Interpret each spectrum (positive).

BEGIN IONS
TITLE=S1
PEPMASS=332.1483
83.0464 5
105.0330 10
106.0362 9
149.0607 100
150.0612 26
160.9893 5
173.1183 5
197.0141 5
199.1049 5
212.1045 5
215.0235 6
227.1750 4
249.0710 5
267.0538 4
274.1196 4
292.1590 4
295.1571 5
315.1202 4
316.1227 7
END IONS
C18H22NO5+; most likely C18H18O5 as [M+NH4]+. No structure assigned. A better scan would help confirm this. Confidence 0.71. Eluted at 5.4 min.
Peaks: 315.1202: C18H19O5+ (loss of NH3) | 173.1183: C9H17O3+ (loss of C9H5NO2) | 149.0607: C9H9O2+ (loss of C9H13NO3) | 105.0330: C7H5O+
Ranked candidates for C18H18O5 [M+NH4]+: Diethylene glycol dibenzoate, O=C(OCCOCCOC(=O)c1ccccc1)c1ccccc1 (32%) | other (68%)

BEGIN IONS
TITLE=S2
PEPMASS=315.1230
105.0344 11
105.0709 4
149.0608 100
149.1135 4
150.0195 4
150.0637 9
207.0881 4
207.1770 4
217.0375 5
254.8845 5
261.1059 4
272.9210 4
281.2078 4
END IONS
[M+H]+ of C18H18O5, probably Diethylene glycol dibenzoate, O=C(OCCOCCOC(=O)c1ccccc1)c1ccccc1. A better scan would help confirm this. Confidence 0.83. Eluted at 5.4 min.
Peaks: 149.0608: C9H9O2+ (loss of C9H10O3) | 105.0709: C8H9+ | 105.0344: C7H5O+ benzoyl
Ranked candidates for C18H18O5 [M+H]+: Diethylene glycol dibenzoate, O=C(OCCOCCOC(=O)c1ccccc1)c1ccccc1 (83%) | other (17%)

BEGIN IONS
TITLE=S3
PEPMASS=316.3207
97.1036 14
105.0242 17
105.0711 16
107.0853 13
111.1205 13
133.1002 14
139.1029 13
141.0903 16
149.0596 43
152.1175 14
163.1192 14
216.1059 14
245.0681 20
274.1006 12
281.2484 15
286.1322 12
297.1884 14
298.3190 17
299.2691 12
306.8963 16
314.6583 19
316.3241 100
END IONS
Ion formula probably C19H42NO2+. A better scan would help confirm this. Some main peaks are unassigned, so the spectrum may be mixed. Eluted at 5.5 min.

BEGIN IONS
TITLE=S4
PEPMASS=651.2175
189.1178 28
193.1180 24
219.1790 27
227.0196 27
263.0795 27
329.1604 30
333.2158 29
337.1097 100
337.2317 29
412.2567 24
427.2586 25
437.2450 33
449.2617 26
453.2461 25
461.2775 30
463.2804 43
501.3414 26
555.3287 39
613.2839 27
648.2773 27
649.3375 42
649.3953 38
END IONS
Ion formula probably C36H36NaO10+. This ion alone may not settle the call. Eluted at 5.5 min.

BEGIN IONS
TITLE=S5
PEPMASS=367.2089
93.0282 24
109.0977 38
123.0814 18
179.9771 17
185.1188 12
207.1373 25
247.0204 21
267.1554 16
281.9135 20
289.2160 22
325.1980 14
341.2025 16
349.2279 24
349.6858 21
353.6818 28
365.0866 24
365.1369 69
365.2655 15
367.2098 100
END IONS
Ion formula probably C18H32NaO6+. Eluted at 5.5 min.

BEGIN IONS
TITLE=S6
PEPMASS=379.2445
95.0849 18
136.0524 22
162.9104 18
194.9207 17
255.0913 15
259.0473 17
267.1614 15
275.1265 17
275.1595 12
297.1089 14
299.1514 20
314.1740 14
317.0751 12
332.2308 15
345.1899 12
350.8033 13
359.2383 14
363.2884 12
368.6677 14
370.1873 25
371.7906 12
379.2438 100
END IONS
Ion formula probably C20H36NaO5+. This ion alone may not settle the call. Some main peaks are unassigned, so the spectrum may be mixed. Eluted at 5.5 min.

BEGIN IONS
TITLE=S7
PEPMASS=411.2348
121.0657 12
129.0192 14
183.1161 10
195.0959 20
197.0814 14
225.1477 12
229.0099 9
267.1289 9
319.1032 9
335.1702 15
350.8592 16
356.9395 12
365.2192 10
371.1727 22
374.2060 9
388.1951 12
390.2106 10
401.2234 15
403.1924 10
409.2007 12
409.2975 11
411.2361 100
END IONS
Composition C20H36NaO7+; not identified further. This ion alone may not settle the call. Eluted at 5.5 min.

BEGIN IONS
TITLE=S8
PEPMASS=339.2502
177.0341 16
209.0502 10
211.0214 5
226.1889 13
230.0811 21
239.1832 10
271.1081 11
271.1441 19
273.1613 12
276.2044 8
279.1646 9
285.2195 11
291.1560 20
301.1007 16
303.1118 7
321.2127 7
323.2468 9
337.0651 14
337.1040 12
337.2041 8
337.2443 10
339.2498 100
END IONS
Ion formula probably C18H36NaO4+. This ion alone may not settle the call. Eluted at 5.6 min.

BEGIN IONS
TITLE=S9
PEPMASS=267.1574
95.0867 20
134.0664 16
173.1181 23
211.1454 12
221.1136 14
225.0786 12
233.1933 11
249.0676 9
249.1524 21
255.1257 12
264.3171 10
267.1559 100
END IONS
Ion formula probably C13H24NaO4+. This ion alone may not settle the call. Eluted at 5.6 min.

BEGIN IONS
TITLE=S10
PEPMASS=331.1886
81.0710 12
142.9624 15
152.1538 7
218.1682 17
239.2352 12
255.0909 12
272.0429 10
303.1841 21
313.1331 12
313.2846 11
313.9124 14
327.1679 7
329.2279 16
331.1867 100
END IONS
Ion formula probably C20H27O4+. A better scan would help confirm this. Eluted at 5.8 min.

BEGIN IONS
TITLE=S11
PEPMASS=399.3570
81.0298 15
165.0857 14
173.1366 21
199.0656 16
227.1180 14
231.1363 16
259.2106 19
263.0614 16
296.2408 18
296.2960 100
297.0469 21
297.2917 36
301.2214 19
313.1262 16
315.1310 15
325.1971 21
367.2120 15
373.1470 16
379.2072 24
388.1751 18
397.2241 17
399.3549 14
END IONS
Ion formula probably C23H47N2O3+. Some main peaks are unassigned, so the spectrum may be mixed. Eluted at 5.8 min.

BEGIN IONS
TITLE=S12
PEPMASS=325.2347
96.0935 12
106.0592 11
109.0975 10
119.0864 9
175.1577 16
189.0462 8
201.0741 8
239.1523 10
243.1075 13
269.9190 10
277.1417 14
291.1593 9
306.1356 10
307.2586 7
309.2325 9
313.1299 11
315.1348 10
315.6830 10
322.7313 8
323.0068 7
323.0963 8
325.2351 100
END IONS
Ion formula probably C17H34NaO4+. This ion alone may not settle the call. Eluted at 5.9 min.

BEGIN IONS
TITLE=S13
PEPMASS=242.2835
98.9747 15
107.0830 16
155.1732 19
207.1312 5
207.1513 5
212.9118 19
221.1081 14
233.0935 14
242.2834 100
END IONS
Ion formula probably C16H36N+. Eluted at 5.9 min.

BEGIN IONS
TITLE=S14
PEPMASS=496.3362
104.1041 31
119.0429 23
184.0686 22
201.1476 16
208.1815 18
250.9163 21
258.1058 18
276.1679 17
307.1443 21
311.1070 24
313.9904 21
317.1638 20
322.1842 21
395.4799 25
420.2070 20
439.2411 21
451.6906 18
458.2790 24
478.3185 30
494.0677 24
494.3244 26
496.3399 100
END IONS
Ion formula probably C24H51NO7P+. A better scan would help confirm this. Eluted at 5.9 min.

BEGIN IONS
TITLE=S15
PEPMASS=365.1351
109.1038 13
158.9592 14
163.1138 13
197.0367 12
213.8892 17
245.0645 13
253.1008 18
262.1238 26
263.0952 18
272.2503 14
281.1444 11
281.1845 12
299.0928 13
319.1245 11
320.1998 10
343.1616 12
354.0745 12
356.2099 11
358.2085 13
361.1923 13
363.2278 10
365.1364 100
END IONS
Composition C20H22NaO5+; not identified further. This ion alone may not settle the call. Eluted at 6.0 min.

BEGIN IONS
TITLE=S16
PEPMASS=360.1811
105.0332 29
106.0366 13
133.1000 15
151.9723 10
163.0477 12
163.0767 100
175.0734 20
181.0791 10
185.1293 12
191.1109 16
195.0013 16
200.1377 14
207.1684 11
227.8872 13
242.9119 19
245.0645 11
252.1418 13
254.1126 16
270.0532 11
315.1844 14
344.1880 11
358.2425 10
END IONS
Ion formula probably C20H26NO5+. Confidence 0.57. Eluted at 6.1 min.
Peaks: 175.0734: C11H11O2+ (loss of C9H15NO3) | 163.0767: C10H11O2+ (loss of C10H15NO3) | 133.1000: C10H13+ | 105.0332: C7H5O+
Ranked candidates for C20H22O5 [M+NH4]+: Di(propylene glycol) dibenzoate, CC(COCC(C)OC(=O)c1ccccc1)OC(=O)c1ccccc1 (21%) | 2-(2-benzoyloxypropoxy)propyl benzoate, CC(COC(=O)c1ccccc1)OCC(C)OC(=O)c1ccccc1 (3%) | other (76%)

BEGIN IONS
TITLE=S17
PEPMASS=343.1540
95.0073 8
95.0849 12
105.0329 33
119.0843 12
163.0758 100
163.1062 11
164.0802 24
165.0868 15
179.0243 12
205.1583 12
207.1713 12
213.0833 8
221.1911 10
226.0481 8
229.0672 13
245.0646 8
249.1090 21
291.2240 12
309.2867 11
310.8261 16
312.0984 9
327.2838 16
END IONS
Likely Di(propylene glycol) dibenzoate, CC(COCC(C)OC(=O)c1ccccc1)OC(=O)c1ccccc1 or a close isomer (C20H22O5, [M+H]+). Confidence 0.74. Eluted at 6.1 min.
Peaks: 229.0672: C17H9O+ (loss of C3H14O4) | 163.0758: C10H11O2+ (loss of C10H12O3) | 119.0843: C9H11+ | 105.0329: C7H5O+ | 95.0849: C7H11+
Ranked candidates for C20H22O5 [M+H]+: Di(propylene glycol) dibenzoate, CC(COCC(C)OC(=O)c1ccccc1)OC(=O)c1ccccc1 (43%) | 2-(2-benzoyloxypropoxy)propyl benzoate, CC(COC(=O)c1ccccc1)OCC(C)OC(=O)c1ccccc1 (6%) | 3-(3-benzoyloxypropoxy)propyl benzoate, O=C(OCCCOCCCOC(=O)c1ccccc1)c1ccccc1 (5%) | other (46%)

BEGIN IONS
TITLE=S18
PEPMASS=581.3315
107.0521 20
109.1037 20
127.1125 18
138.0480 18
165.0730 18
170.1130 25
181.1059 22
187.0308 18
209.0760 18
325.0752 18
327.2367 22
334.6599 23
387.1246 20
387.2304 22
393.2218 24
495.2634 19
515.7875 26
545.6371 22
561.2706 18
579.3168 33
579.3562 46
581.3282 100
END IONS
Ion formula probably C29H50NaO10+. This ion alone may not settle the call. Eluted at 6.3 min.

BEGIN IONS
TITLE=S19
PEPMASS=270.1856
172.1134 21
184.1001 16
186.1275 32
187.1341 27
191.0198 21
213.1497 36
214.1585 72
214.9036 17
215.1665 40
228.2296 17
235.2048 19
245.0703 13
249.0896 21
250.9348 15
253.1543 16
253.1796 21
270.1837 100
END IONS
Ion formula probably C18H24NO+. Confidence 0.89. Eluted at 6.4 min.
Peaks: 270.1837: precursor | 214.1585: C15H20N+ (loss of C3H4O) | 186.1275: C13H16N+ (loss of C5H8O) | 172.1134: C12H14N+ (loss of C6H10O)
Ranked candidates for C18H25NO2 [M+H-H2O]+: Allylprodine, C=CCC1CN(C)CCC1(OC(=O)CC)c1ccccc1 (23%) | other (77%)

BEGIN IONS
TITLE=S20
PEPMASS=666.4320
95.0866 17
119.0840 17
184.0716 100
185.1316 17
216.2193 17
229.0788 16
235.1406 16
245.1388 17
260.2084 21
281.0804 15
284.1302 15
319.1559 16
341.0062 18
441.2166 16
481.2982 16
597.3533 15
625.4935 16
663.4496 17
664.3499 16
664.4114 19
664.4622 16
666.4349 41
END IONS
Probably PC 25:1;O2, C33H64NO10P, as [M+H]+. A better scan would help confirm this. Confidence 0.75. Eluted at 6.5 min.
Peaks: 666.4349: precursor | 319.1559: C18H23O5+ | 284.1302: C17H18NO3+ | 245.1388: C12H21O5+ | 185.1316: C14H17+ | 184.0716: C5H15NO4P+ | 119.0840: C9H11+ | 95.0866: C7H11+

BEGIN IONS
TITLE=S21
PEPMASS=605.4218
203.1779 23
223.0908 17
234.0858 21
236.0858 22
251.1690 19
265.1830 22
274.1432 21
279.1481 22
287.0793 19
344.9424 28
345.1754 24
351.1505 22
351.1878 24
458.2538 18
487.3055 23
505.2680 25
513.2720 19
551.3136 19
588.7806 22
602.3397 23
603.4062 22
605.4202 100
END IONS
Composition C30H62NaO10+; not identified further. This ion alone may not settle the call. Some main peaks are unassigned, so the spectrum may be mixed. Eluted at 6.5 min.

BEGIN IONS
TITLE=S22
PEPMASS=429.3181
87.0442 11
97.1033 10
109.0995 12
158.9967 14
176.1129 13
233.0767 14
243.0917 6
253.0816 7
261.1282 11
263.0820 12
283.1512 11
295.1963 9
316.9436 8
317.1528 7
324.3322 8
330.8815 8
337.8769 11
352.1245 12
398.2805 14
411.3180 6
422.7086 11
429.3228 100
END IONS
Ion formula probably C22H46NaO6+. This ion alone may not settle the call. Eluted at 6.6 min.

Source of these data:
Acquired on: maXis
This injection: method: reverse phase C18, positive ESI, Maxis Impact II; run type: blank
Project: Lululemon clothes study
